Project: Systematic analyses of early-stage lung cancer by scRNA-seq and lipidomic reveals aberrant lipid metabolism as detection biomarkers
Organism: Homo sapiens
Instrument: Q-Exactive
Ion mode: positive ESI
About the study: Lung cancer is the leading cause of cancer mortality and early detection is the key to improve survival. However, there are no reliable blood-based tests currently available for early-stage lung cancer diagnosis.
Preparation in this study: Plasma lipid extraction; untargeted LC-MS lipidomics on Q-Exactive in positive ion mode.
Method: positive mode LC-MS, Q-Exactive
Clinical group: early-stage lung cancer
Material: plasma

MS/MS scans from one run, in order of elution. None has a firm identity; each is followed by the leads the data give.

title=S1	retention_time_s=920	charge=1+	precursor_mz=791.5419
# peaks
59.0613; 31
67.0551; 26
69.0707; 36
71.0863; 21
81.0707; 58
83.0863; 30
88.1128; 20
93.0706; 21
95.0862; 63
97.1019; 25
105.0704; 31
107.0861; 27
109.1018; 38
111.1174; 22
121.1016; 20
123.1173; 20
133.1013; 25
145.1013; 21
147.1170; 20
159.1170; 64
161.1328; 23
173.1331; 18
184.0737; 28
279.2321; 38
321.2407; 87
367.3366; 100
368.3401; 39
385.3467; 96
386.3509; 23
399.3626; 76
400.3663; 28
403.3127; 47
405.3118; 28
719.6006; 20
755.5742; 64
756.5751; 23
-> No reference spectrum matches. No confident formula. Small ions: 123.1173 C9H15+, 121.1016 C9H13+, 111.1174 C8H15+, 109.1018 C8H13+, 107.0861 C8H11+, 105.0704 C8H9+, 97.1019 C7H13+, 95.0862 C7H11+, 93.0706 C7H9+, 88.1128 C5H14N+, 83.0863 C6H11+, 81.0707 C6H9+, 71.0863 C5H11+, 69.0707 C5H9+, 67.0551 C5H7+, 59.0613 C2H7N2+.

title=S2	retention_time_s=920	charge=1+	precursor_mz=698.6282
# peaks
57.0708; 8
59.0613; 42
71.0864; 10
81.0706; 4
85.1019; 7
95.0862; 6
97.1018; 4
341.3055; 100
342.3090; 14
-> Ion formula probably C42H84NO6+.
Peaks:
  57.0708 C4H9+
  71.0864 C5H11+
  81.0706 C6H9+
  85.1019 C6H13+
  95.0862 C7H11+
  97.1018 C7H13+
  341.3055 C21H41O3+

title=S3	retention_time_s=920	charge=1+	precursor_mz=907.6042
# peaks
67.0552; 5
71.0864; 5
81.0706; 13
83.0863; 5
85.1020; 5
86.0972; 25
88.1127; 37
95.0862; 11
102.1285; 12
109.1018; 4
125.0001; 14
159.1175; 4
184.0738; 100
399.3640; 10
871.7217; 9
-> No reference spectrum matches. No confident formula. Small ions: 102.1285 C6H16N+, 95.0862 C7H11+, 88.1127 C5H14N+, 86.0972 C5H12N+, 81.0706 C6H9+.

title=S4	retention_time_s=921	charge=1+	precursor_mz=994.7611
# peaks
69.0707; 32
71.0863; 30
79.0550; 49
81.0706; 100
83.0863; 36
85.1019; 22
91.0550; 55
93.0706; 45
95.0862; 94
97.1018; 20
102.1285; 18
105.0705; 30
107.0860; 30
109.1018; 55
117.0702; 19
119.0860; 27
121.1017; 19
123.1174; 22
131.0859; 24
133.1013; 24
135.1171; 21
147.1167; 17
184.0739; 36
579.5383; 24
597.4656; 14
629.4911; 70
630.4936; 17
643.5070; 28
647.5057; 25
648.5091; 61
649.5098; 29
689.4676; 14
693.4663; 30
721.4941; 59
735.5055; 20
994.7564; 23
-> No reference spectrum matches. No confident formula. Small ions: 135.1171 C10H15+, 131.0859 C10H11+, 123.1174 C9H15+, 121.1017 C9H13+, 119.0860 C9H11+, 117.0702 C9H9+, 109.1018 C8H13+, 107.0860 C8H11+, 105.0705 C8H9+, 102.1285 C6H16N+, 97.1018 C7H13+, 95.0862 C7H11+, 93.0706 C7H9+, 91.0550 C7H7+, 85.1019 C6H13+, 83.0863 C6H11+, 81.0706 C6H9+, 79.0550 C6H7+, 71.0863 C5H11+, 69.0707 C5H9+.

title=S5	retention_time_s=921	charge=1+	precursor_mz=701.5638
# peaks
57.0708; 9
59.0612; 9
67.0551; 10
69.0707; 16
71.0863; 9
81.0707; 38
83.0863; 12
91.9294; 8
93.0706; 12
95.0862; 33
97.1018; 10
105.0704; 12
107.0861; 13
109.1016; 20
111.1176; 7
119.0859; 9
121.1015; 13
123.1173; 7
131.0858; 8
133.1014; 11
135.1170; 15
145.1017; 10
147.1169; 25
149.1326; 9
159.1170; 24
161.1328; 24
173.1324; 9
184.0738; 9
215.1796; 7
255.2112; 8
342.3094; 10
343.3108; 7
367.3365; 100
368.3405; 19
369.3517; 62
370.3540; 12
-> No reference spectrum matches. No confident formula. Small ions: 145.1017 C11H13+, 123.1173 C9H15+, 121.1015 C9H13+, 119.0859 C9H11+, 111.1176 C8H15+, 109.1016 C8H13+, 107.0861 C8H11+, 105.0704 C8H9+, 97.1018 C7H13+, 95.0862 C7H11+, 93.0706 C7H9+, 83.0863 C6H11+, 81.0707 C6H9+, 71.0863 C5H11+, 69.0707 C5H9+, 67.0551 C5H7+, 59.0612 C2H7N2+, 57.0708 C4H9+.

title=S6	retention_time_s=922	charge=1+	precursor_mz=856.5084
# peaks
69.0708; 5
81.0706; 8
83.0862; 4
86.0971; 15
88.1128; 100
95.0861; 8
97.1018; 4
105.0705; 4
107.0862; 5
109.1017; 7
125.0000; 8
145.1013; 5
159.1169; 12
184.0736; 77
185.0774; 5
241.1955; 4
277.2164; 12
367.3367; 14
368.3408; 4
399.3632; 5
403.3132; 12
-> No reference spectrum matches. No confident formula. Small ions: 109.1017 C8H13+, 107.0862 C8H11+, 95.0861 C7H11+, 88.1128 C5H14N+, 86.0971 C5H12N+, 81.0706 C6H9+, 69.0708 C5H9+.

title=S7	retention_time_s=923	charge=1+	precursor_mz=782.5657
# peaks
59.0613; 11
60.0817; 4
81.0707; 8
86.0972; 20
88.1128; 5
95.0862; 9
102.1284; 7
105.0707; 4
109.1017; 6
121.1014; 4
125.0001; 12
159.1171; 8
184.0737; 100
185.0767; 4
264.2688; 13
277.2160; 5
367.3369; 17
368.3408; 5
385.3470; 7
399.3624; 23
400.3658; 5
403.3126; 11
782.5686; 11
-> Ion C44H81NO8P+, likely [M+H-H2O]+ of C44H82NO9P; structure open. Class: Glycerophospholipids.
Peaks:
  60.0817 C3H10N+
  81.0707 C6H9+
  86.0972 C5H12N+
  88.1128 C5H14N+
  95.0862 C7H11+
  102.1284 C6H16N+
  105.0707 C8H9+
  109.1017 C8H13+
  121.1014 C9H13+
  125.0001 C2H6O4P+
  159.1171 C12H15+
  264.2688 C18H34N+
  277.2160 C18H29O2+
  367.3369 C27H43+
  385.3470 C27H45O+
  399.3624 C28H47O+
  782.5686 C44H81NO8P+ precursor

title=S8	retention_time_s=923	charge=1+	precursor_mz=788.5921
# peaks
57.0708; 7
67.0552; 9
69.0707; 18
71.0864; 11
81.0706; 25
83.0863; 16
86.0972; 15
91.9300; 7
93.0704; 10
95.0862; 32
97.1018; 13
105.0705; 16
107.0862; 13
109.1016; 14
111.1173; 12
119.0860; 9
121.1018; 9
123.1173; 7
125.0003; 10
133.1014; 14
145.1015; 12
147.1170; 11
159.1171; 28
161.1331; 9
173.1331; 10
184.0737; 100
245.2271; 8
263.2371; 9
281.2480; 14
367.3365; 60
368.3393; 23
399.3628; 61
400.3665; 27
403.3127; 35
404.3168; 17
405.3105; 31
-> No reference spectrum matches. No confident formula. Small ions: 161.1331 C12H17+, 123.1173 C9H15+, 121.1018 C9H13+, 119.0860 C9H11+, 111.1173 C8H15+, 109.1016 C8H13+, 107.0862 C8H11+, 105.0705 C8H9+, 97.1018 C7H13+, 95.0862 C7H11+, 93.0704 C7H9+, 86.0972 C5H12N+, 83.0863 C6H11+, 81.0706 C6H9+, 71.0864 C5H11+, 69.0707 C5H9+, 67.0552 C5H7+, 57.0708 C4H9+.
